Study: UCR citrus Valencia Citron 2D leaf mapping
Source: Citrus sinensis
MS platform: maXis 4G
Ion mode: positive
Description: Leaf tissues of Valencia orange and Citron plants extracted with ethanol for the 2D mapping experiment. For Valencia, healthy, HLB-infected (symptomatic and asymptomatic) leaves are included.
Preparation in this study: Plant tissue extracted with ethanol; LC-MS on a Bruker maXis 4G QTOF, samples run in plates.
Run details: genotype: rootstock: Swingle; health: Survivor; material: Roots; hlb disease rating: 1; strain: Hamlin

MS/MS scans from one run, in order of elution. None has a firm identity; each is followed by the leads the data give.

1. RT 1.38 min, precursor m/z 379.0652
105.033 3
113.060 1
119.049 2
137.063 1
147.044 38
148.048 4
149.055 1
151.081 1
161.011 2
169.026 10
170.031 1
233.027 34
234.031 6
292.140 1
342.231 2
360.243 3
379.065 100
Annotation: [M+Na]+ of C15H16O10; best candidate, uncertain: Coumaroyl + C6H9O8, O=C(C=Cc1ccc(O)cc1)OC(C(=O)O)C(O)C(O)C(O)C(=O)O. Estimated probability 0.63.
Candidates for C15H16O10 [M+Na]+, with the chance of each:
  0.63 Coumaroyl + C6H9O8, O=C(C=Cc1ccc(O)cc1)OC(C(=O)O)C(O)C(O)C(O)C(=O)O
  0.37 other
Peak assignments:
  m/z 105.033 C7H5O+
  m/z 119.049 C8H7O+
  m/z 147.044 C9H7O2+
  m/z 169.026 C9H6NaO2+
  m/z 233.027 C6H10NaO8+
  m/z 379.065 C15H16NaO10+ (precursor)

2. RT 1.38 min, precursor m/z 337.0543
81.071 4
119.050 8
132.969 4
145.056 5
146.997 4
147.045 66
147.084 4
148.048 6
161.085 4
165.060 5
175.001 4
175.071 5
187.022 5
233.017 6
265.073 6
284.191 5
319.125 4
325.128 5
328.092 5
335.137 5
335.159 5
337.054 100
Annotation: Small ions: 81.071 C6H9+.

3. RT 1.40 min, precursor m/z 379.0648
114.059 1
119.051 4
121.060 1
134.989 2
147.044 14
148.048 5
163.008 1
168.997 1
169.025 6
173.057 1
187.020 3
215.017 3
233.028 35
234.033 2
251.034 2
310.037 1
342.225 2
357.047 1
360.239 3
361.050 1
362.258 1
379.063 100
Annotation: Tentative composition C15H16NaO10+. A better scan would help confirm this. Estimated probability 0.79.
Candidates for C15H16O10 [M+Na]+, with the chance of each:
  0.14 Coumaroyl + C6H9O8, O=C(C=Cc1ccc(O)cc1)OC(C(=O)O)C(O)C(O)C(O)C(=O)O
  0.86 other
Peak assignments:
  m/z 119.051 C8H7O+
  m/z 134.989 CH4NaO6+
  m/z 147.044 C9H7O2+
  m/z 169.025 C9H6NaO2+
  m/z 215.017 C6H8NaO7+
  m/z 233.028 C6H10NaO8+
  m/z 379.063 C15H16NaO10+ (precursor)

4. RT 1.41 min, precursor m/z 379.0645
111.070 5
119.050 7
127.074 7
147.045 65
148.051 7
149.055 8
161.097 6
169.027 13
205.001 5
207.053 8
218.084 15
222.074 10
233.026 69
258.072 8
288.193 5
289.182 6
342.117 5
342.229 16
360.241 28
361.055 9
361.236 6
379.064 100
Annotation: Tentative composition C15H16NaO10+. A better scan would help confirm this. Estimated probability 0.79.
Candidates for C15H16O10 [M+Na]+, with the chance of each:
  0.14 Coumaroyl + C6H9O8, O=C(C=Cc1ccc(O)cc1)OC(C(=O)O)C(O)C(O)C(O)C(=O)O
  0.86 other
Peak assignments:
  m/z 119.050 C8H7O+
  m/z 147.045 C9H7O2+
  m/z 161.097 C11H13O+
  m/z 169.027 C9H6NaO2+
  m/z 233.026 C6H10NaO8+
  m/z 361.055 C15H14NaO9+ (loss of H2O)
  m/z 379.064 C15H16NaO10+ (precursor)

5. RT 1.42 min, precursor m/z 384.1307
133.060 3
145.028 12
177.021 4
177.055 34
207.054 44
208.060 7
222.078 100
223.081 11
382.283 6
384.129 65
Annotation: C17H22NO9+; most likely C17H21NO9 as [M+H]+. No structure assigned. Estimated probability 0.82.
Peak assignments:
  m/z 145.028 C9H5O2+
  m/z 177.055 C10H9O3+
  m/z 222.078 C11H12NO4+
  m/z 384.129 C17H22NO9+ (precursor)

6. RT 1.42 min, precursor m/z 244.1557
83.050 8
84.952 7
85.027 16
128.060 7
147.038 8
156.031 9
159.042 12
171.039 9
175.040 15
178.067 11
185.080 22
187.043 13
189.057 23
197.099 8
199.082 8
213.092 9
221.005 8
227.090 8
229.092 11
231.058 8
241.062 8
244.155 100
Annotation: Tentative composition C12H22NO4+. A better scan would help confirm this.

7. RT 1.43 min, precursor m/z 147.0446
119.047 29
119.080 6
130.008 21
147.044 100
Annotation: Ion formula C9H7O2+; adduct and structure open. A better scan would help confirm this.

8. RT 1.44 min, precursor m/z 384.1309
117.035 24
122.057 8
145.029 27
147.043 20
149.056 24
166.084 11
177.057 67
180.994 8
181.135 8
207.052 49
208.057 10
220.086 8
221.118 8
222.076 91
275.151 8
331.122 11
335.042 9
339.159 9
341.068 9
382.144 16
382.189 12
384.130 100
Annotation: C17H22NO9+; most likely C17H21NO9 as [M+H]+. No structure assigned. A better scan would help confirm this. Estimated probability 0.79.
Peak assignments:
  m/z 117.035 C8H5O+
  m/z 145.029 C9H5O2+
  m/z 177.057 C10H9O3+
  m/z 207.052 C7H11O7+
  m/z 221.118 C13H17O3+
  m/z 222.076 C11H12NO4+
  m/z 384.130 C17H22NO9+ (precursor)
